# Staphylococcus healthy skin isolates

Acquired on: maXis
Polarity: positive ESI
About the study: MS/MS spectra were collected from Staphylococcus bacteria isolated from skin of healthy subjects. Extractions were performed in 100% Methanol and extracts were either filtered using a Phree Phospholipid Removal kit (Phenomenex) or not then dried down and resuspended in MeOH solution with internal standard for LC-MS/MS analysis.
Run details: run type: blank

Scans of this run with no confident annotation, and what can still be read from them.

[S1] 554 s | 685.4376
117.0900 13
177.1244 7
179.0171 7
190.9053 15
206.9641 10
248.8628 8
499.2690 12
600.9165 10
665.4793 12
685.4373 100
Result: The ion is C42H63NaO4P+. This ion alone may not settle the call.

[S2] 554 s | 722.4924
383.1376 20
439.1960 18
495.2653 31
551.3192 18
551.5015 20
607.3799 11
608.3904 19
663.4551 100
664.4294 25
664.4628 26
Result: Ranked ion formulas (unconfirmed): C37H73NO10P+ (86% of fragment height).

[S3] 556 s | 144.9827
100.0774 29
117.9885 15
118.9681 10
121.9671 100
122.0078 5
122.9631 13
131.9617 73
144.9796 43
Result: Tentative composition C5H2N2NaS+. This scan alone may not settle the call. Much of the strong signal is not assigned to this ion.

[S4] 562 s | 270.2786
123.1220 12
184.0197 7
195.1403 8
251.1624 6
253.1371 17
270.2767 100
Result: Tentative composition C17H36NO+. This scan alone may not settle the call.

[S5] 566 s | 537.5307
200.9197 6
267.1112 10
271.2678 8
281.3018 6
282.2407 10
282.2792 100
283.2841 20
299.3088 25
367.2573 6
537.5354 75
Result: Tentative composition C34H69N2O2+. Estimated probability 0.58.
Annotated peaks: 282.2407 = C17H32NO2+; 282.2792 = C18H36NO+; 299.3088 = C18H39N2O+; 537.5354 = precursor
Ranked candidates for C34H68N2O2 [M+H]+: N-[2-(hexadecanoylamino)ethyl]hexadecanamide, CCCCCCCCCCCCCCCC(=O)NCCNC(=O)CCCCCCCCCCCCCCC (0.38); 2-hexyl-N-[2-(2-hexyldecanoylamino)ethyl]decanamide, CCCCCCCCC(CCCCCC)C(=O)NCCNC(=O)C(CCCCCC)CCCCCCCC (0.04); other (0.58)

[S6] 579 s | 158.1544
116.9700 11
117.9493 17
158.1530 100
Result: Tentative composition C9H20NO+. This scan alone may not settle the call.

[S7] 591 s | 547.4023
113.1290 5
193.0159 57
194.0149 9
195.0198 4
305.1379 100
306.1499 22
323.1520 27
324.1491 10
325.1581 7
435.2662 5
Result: Likely formula C33H54O6 ([M+H]+, ion C33H55O6+). This scan alone may not settle the call. Estimated probability 0.85.
Annotated peaks: 305.1379 = C17H21O5+; 323.1520 = C17H23O6+
Ranked candidates for C33H54O6 [M+H]+: trioctyl benzene-1,2,4-tricarboxylate, CCCCCCCCOC(=O)c1ccc(C(=O)OCCCCCCCC)c(C(=O)OCCCCCCCC)c1 (0.29); Tris(2-ethylhexyl)trimellitate, CCCCC(CC)COC(=O)c1ccc(C(=O)OCC(CC)CCCC)c(C(=O)OCC(CC)CCCC)c1 (0.14); CCCCCC(C)COC(=O)c1ccc(C(=O)OCCC(C)CCCC)c(C(=O)OCCCCC(C)CC)c1 (0.03); other (0.54)

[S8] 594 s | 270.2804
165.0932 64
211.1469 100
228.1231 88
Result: Tentative composition C17H36NO+. This scan alone may not settle the call.

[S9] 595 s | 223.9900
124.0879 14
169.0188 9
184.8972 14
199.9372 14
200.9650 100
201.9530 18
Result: Likely inorganic or metal-containing ion. This scan alone may not settle the call. Estimated probability 0.77.

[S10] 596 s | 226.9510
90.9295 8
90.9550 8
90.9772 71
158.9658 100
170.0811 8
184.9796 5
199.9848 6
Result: Likely inorganic or metal-containing ion. Estimated probability 0.80.

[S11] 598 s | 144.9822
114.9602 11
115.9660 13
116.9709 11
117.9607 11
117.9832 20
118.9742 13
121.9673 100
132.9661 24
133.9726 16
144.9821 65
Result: Tentative composition C5H2N2NaS+. Much of the strong signal is not assigned to this ion.

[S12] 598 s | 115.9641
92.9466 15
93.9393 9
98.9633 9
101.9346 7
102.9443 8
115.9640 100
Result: Likely inorganic or metal-containing ion. This scan alone may not settle the call. Estimated probability 0.76.

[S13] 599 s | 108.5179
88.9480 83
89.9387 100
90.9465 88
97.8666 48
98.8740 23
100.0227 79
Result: Likely inorganic or metal-containing ion. This scan alone may not settle the call. Estimated probability 0.78.

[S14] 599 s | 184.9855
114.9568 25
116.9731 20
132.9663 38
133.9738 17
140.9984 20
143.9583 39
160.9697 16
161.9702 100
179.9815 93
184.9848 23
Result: Likely inorganic or metal-containing ion. Estimated probability 0.80.

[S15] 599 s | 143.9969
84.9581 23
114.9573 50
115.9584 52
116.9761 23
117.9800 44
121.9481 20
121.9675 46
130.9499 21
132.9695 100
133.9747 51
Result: Likely inorganic or metal-containing ion. This scan alone may not settle the call. Estimated probability 0.65.

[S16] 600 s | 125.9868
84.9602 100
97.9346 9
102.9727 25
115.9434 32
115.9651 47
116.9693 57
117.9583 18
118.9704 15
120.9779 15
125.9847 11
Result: Likely inorganic or metal-containing ion. Estimated probability 0.80.

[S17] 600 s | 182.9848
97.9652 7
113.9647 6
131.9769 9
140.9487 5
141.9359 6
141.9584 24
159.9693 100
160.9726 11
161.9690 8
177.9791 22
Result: Likely inorganic or metal-containing ion. Estimated probability 0.80.

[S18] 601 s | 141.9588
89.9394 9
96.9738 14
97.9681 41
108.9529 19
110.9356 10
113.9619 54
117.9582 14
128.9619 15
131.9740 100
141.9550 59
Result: Likely inorganic or metal-containing ion. This scan alone may not settle the call. Estimated probability 0.78.
